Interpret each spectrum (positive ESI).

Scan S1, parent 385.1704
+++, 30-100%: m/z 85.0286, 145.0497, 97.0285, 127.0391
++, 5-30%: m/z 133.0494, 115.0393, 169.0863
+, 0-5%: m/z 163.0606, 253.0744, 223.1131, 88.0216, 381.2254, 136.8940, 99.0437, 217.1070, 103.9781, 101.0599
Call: Likely formula C15H28O11 ([M+H]+, ion C15H29O11+). It comes off at 0.6 min.
Peaks:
- 85.0286 C4H5O2+
- 97.0285 C5H5O2+
- 115.0393 C5H7O3+
- 127.0391 C6H7O3+
- 133.0494 C5H9O4+
- 145.0497 C6H9O4+
- 163.0606 C6H11O5+
- 169.0863 C9H13O3+

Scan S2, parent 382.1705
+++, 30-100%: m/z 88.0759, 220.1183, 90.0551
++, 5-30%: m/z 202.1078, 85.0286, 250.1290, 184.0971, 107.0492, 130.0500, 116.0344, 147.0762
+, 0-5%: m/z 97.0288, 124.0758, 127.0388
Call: Tentatively CC(C)(COC1OC(CO)C(O)C(O)C1O)C(O)C(=O)NCCC(=O)O or a related isomer (C15H27NO10, [M+H]+). Class: Fatty Acyls. It comes off at 0.6 min.
Chance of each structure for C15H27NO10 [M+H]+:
- CC(C)(COC1OC(CO)C(O)C(O)C1O)C(O)C(=O)NCCC(=O)O 0.15
- none of these 0.85
Peaks:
- 85.0286 C4H5O2+
- 88.0759 C4H10NO+
- 90.0551 C3H8NO2+
- 107.0492 C7H7O+
- 116.0344 C4H6NO3+
- 130.0500 C5H8NO3+
- 184.0971 C9H14NO3+
- 202.1078 C9H16NO4+
- 220.1183 C9H18NO5+
- 250.1290 C10H20NO6+

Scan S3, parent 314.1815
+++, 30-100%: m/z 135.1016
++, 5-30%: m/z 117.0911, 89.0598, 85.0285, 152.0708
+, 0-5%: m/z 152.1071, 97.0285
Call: Ion formula probably C12H28NO8+. It comes off at 0.6 min.
Peaks:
- 85.0285 C4H5O2+
- 89.0598 C4H9O2+
- 117.0911 C6H13O2+
- 135.1016 C6H15O3+
- 152.0708 C8H10NO2+

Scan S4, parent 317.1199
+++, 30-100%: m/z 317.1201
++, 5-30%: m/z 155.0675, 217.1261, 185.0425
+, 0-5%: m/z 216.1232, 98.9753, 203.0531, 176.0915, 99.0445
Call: Likely formula C12H22O8 ([M+Na]+, ion C12H22NaO8+). It comes off at 1.5 min.
Peaks:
- 99.0445 C5H7O2+
- 155.0675 C6H12NaO3+
- 185.0425 C6H10NaO5+
- 203.0531 C6H12NaO6+
- 317.1201 C12H22NaO8+ precursor

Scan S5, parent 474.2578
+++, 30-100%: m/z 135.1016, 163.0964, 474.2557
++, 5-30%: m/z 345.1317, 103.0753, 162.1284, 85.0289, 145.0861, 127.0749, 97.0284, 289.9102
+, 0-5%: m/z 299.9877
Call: Low-mass fragments fit 162.1284 C11H16N+, 135.1016 C6H15O3+, 85.0289 C4H5O2+. Candidate ion formulas, none certain: C21H42NNaO7P+ 0.11. It comes off at 1.1 min.

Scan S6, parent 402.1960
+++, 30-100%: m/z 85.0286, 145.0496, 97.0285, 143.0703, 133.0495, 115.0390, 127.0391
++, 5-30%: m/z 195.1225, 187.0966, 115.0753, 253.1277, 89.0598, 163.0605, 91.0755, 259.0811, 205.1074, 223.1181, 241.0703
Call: Likely formula C15H28O11 ([M+NH4]+, ion C15H32NO11+). This scan alone may not settle the call. It comes off at 0.6 min.
Peaks:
- 85.0286 C4H5O2+
- 89.0598 C4H9O2+
- 91.0755 C4H11O2+
- 97.0285 C5H5O2+
- 115.0390 C5H7O3+
- 115.0753 C6H11O2+
- 127.0391 C6H7O3+
- 133.0495 C5H9O4+
- 143.0703 C7H11O3+
- 145.0496 C6H9O4+
- 163.0605 C6H11O5+
- 187.0966 C9H15O4+
- 195.1225 C8H19O5+
- 205.1074 C9H17O5+
- 223.1181 C9H19O6+
- 253.1277 C10H21O7+

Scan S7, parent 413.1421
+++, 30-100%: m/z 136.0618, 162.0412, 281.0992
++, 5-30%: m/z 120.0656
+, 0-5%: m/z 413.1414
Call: [M+H]+ of C15H20N6O8, probably N6-Threonylcarbamoyladenosine, CC(O)C(NC(=O)Nc1ncnc2c1ncn2C1OC(CO)C(O)C1O)C(=O)O. Class: Purine nucleosides. It comes off at 1.7 min.
Chance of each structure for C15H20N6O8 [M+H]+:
- N6-Threonylcarbamoyladenosine, CC(O)C(NC(=O)Nc1ncnc2c1ncn2C1OC(CO)C(O)C1O)C(=O)O 0.76
- none of these 0.24
Peaks:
- 120.0656 C4H10NO3+
- 136.0618 C5H6N5+ protonated adenine
- 162.0412 C6H4N5O+
- 281.0992 C10H13N6O4+
- 413.1414 C15H21N6O8+ precursor

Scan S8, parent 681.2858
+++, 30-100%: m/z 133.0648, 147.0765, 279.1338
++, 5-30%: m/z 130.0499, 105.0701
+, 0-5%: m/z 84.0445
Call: Low-mass fragments fit 130.0499 C5H8NO3+, 105.0701 C8H9+. Candidate ion formulas, none certain: C27H45N4O16+ 0.08. It comes off at 1.5 min.

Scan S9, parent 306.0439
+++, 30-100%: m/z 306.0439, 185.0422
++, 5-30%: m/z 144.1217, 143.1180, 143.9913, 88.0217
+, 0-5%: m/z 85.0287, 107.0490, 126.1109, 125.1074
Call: [M+Na]+ of C9H17NO5S2, probably CN(C)C(=S)SC1OC(CO)C(O)C(O)C1O. It comes off at 0.6 min.
Chance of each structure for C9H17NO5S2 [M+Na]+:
- CN(C)C(=S)SC1OC(CO)C(O)C(O)C1O 0.72
- none of these 0.28
Peaks:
- 85.0287 C4H5O2+
- 88.0217 C3H6NS+
- 107.0490 C7H7O+
- 143.9913 C3H7NNaS2+
- 306.0439 C9H17NNaO5S2+ precursor

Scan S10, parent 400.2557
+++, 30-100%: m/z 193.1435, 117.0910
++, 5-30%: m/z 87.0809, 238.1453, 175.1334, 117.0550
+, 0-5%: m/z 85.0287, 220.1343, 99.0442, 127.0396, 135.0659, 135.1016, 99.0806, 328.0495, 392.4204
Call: Low-mass fragments fit 117.0550 C5H9O3+. Candidate ion formulas, none certain: C17H38NO9+ 0.42. It comes off at 1.7 min.

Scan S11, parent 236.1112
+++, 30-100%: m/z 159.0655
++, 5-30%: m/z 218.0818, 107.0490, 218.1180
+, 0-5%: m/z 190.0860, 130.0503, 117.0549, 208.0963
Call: Tentatively triacetin, CC(=O)OCC(COC(C)=O)OC(C)=O (C9H14O6, [M+NH4]+). It comes off at 0.6 min.
Chance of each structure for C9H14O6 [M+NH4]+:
- triacetin, CC(=O)OCC(COC(C)=O)OC(C)=O 0.54
- 1,1-diacetyloxypropan-2-yl acetate, CC(=O)OC(C)C(OC(C)=O)OC(C)=O 0.04
- none of these 0.42
Peaks:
- 107.0490 C7H7O+
- 159.0655 C7H11O4+

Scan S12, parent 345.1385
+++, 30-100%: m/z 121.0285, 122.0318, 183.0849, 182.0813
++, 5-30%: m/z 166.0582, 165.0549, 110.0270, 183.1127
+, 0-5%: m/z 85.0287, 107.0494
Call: Ion formula probably C15H22NO8+. The selected precursor is its M+1 isotope peak. It comes off at 0.6 min.

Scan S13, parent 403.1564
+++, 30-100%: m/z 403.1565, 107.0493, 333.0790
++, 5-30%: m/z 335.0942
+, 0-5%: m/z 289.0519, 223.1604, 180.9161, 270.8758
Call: Tentatively C=CC(C)(C)OC1OC(COC2OCC(O)(CO)C2O)C(O)C(O)C1O or a related isomer (C16H28O10, [M+Na]+). This scan alone may not settle the call. It comes off at 1.6 min.
Chance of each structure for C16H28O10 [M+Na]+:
- C=CC(C)(C)OC1OC(COC2OCC(O)(CO)C2O)C(O)C(O)C1O 0.08
- Prenyl apiosyl-(1->6)-glucoside, CC(C)=CCOC1OC(COC2OCC(O)(CO)C2O)C(O)C(O)C1O 0.04
- Pentose-Hexose + C5H9, CC(C)=CCOC1OC(COC2OCC(O)C(O)C2O)C(O)C(O)C1O 0.03
- none of these 0.85
Peaks:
- 107.0493 C7H7O+
- 289.0519 C9H14NaO9+
- 333.0790 C11H18NaO10+
- 335.0942 C11H20NaO10+
- 403.1565 C16H28NaO10+ precursor

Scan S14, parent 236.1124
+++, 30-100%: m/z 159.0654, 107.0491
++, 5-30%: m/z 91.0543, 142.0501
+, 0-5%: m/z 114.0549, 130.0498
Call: [M+NH4]+ of C9H14O6; probably triacetin, CC(=O)OCC(COC(C)=O)OC(C)=O or a near isomer. It comes off at 1.5 min.
Chance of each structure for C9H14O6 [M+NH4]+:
- triacetin, CC(=O)OCC(COC(C)=O)OC(C)=O 0.43
- 1,1-diacetyloxypropan-2-yl acetate, CC(=O)OC(C)C(OC(C)=O)OC(C)=O 0.04
- none of these 0.53
Peaks:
- 91.0543 C7H7+
- 107.0491 C7H7O+
- 159.0654 C7H11O4+

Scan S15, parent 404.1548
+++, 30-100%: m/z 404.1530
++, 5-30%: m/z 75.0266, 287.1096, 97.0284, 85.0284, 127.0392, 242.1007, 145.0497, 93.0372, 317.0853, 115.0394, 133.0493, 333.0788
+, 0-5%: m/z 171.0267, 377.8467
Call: Ion formula probably C15H27NNaO10+. Another ion of the same compound would help confirm this. It comes off at 0.7 min.
Peaks:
- 85.0284 C4H5O2+
- 97.0284 C5H5O2+
- 115.0394 C5H7O3+
- 127.0392 C6H7O3+
- 133.0493 C5H9O4+
- 145.0497 C6H9O4+
- 171.0267 C5H8NaO5+
- 242.1007 C9H17NNaO5+
- 287.1096 C11H20NaO7+
- 333.0788 C11H18NaO10+
- 404.1530 C15H27NNaO10+ precursor

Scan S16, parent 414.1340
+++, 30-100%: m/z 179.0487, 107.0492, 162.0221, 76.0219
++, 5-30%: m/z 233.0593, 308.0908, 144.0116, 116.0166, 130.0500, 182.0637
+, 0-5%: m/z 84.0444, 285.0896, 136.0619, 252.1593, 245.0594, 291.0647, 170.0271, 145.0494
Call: Tentatively S-(4-Hydroxybenzyl)glutathione, NC(CCC(=O)NC(CSCc1ccc(O)cc1)C(=O)NCC(=O)O)C(=O)O or a related isomer (C17H23N3O7S, [M+H]+). Class: Carboxylic acids and derivatives. This scan alone may not settle the call. It comes off at 1.6 min.
Chance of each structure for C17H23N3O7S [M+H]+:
- S-(4-Hydroxybenzyl)glutathione, NC(CCC(=O)NC(CSCc1ccc(O)cc1)C(=O)NCC(=O)O)C(=O)O 0.15
- NC(CCC(=O)NC(CSCc1ccccc1O)C(=O)NCC(=O)O)C(=O)O 0.03
- none of these 0.82
Peaks:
- 76.0219 C2H6NS+
- 84.0444 C4H6NO+
- 107.0492 C7H7O+
- 116.0166 C4H6NOS+
- 130.0500 C5H8NO3+
- 144.0116 C5H6NO2S+
- 162.0221 C5H8NO3S+
- 182.0637 C9H12NOS+
- 308.0908 C10H18N3O6S+

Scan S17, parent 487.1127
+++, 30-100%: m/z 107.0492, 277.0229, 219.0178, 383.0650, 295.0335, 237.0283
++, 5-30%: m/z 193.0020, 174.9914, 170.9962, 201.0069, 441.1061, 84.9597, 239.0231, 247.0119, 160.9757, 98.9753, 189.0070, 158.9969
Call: Candidate ion formulas, none certain: C17H29O12P2+ 0.19. It comes off at 1.6 min.

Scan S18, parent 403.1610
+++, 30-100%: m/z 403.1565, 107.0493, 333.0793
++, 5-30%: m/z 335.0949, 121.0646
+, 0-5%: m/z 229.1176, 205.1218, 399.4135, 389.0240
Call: Ion formula probably C16H28NaO10+. This scan alone may not settle the call. It comes off at 1.6 min.
Chance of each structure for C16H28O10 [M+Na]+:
- C=CC(C)(C)OC1OC(COC2OCC(O)(CO)C2O)C(O)C(O)C1O 0.08
- Prenyl apiosyl-(1->6)-glucoside, CC(C)=CCOC1OC(COC2OCC(O)(CO)C2O)C(O)C(O)C1O 0.04
- Pentose-Hexose + C5H9, CC(C)=CCOC1OC(COC2OCC(O)C(O)C2O)C(O)C(O)C1O 0.03
- none of these 0.85
Peaks:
- 107.0493 C7H7O+
- 121.0646 C8H9O+
- 333.0793 C11H18NaO10+
- 335.0949 C11H20NaO10+
- 403.1565 C16H28NaO10+ precursor

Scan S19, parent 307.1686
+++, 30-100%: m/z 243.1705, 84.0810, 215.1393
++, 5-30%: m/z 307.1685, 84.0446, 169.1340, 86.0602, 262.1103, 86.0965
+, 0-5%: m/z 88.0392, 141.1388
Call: Low-mass fragments fit 86.0965 C5H12N+, 86.0602 C4H8NO+, 84.0810 C5H10N+, 84.0446 C4H6NO+. Candidate ion formulas, none certain: C13H27N2O4S+ 0.37. It comes off at 1.2 min.

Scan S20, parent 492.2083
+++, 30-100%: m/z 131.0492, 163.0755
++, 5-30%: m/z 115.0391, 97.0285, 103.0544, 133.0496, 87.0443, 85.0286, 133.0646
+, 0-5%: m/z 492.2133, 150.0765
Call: Tentatively COc1cc(C=CCO)ccc1OC1OC(COC2OCC(O)(CO)C2O)C(O)C(O)C1O or a related isomer (C21H30O12, [M+NH4]+). It comes off at 1.7 min.
Chance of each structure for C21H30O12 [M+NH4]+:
- COc1cc(C=CCO)ccc1OC1OC(CO)C(O)C(OC2OCC(O)(CO)C2O)C1O 0.06
- COc1cc(C=CCOC2OC(COC3OCC(O)(CO)C3O)C(O)C(O)C2O)ccc1O 0.04
- COc1cc(C=CCO)ccc1OC1OC(COC2OCC(O)(CO)C2O)C(O)C(O)C1O 0.04
- none of these 0.86
Peaks:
- 85.0286 C4H5O2+
- 87.0443 C4H7O2+
- 97.0285 C5H5O2+
- 103.0544 C8H7+
- 115.0391 C5H7O3+
- 131.0492 C9H7O+
- 133.0496 C5H9O4+
- 133.0646 C9H9O+
- 163.0755 C10H11O2+
- 492.2133 C21H34NO12+ precursor

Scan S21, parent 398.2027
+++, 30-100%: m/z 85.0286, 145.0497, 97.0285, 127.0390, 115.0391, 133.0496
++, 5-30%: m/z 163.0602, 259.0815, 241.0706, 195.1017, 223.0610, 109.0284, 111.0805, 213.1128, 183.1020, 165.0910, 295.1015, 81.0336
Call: Tentatively C=C(C)CCOC1OC(COC2OCC(O)C(O)C2O)C(O)C(O)C1O or a related isomer (C16H28O10, [M+NH4]+). Class: Fatty Acyls. It comes off at 1.7 min.
Chance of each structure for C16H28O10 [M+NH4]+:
- C=C(C)CCOC1OC(COC2OCC(O)C(O)C2O)C(O)C(O)C1O 0.08
- C=C(C)CCOC1OC(COC2OC(CO)C(O)C2O)C(O)C(O)C1O 0.05
- CCC=CCOC1OC(COC2OCC(O)C(O)C2O)C(O)C(O)C1O 0.05
- none of these 0.82
Peaks:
- 81.0336 C5H5O+
- 85.0286 C4H5O2+
- 97.0285 C5H5O2+
- 109.0284 C6H5O2+
- 111.0805 C7H11O+
- 115.0391 C5H7O3+
- 127.0390 C6H7O3+
- 133.0496 C5H9O4+
- 145.0497 C6H9O4+
- 163.0602 C6H11O5+
- 165.0910 C10H13O2+
- 183.1020 C10H15O3+
- 195.1017 C11H15O3+
- 213.1128 C11H17O4+
- 295.1015 C11H19O9+

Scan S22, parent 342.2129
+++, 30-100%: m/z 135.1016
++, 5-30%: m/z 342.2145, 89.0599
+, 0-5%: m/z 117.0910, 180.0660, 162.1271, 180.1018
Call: Candidate ion formulas, none certain: C14H32NO8+ 0.76. The first would be C14H28O8 as [M+NH4]+. Under C14H32NO8+: fragment formulas: 135.1016 C6H15O3+, 89.0599 C4H9O2+. It comes off at 0.7 min.

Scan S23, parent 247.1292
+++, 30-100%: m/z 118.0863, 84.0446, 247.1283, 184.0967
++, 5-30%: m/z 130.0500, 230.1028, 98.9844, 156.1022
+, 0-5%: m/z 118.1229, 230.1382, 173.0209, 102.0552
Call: [M+H]+ of C10H18N2O5, probably gamma-glutamylvaline, CC(C)C(NC(=O)CCC(N)C(=O)O)C(=O)O. Class: Carboxylic acids and derivatives. It comes off at 0.5 min.
Chance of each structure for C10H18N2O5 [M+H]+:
- gamma-glutamylvaline, CC(C)C(NC(=O)CCC(N)C(=O)O)C(=O)O 0.72
- 2-amino-5-[[(1S)-1-carboxybutyl]amino]-5-oxopentanoic acid, CCCC(NC(=O)CCC(N)C(=O)O)C(=O)O 0.08
- none of these 0.20
Peaks:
- 84.0446 C4H6NO+
- 118.0863 C5H12NO2+
- 130.0500 C5H8NO3+
- 156.1022 C8H14NO2+
- 184.0967 C9H14NO3+
- 230.1028 C10H16NO5+
- 247.1283 C10H19N2O5+ precursor

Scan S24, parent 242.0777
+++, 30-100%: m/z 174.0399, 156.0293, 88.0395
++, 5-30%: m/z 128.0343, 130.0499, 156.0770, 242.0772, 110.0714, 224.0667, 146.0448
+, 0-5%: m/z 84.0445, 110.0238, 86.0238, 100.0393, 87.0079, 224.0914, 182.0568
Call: Likely formula C9H11N3O5 ([M+H]+, ion C9H12N3O5+). Class: Carboxylic acids and derivatives. It comes off at 0.6 min.
Peaks:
- 84.0445 C4H6NO+
- 88.0395 C3H6NO2+
- 110.0238 C5H4NO2+
- 110.0714 C5H8N3+
- 128.0343 C5H6NO3+
- 130.0499 C5H8NO3+
- 146.0448 C5H8NO4+
- 156.0293 C6H6NO4+
- 156.0770 C6H10N3O2+
- 174.0399 C6H8NO5+
- 224.0667 C9H10N3O4+
- 242.0772 C9H12N3O5+ precursor

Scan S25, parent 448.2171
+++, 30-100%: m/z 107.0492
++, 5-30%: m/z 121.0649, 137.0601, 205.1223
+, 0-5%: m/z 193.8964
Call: Candidate ion formulas, none certain: C20H34NO10+ 0.43. It comes off at 1.5 min.

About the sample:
Source: Cucumis melo
MS platform: Q Exactive
This injection: material: root; treatment: Pseudomonas 1606
Dataset: bacterized plants
Repository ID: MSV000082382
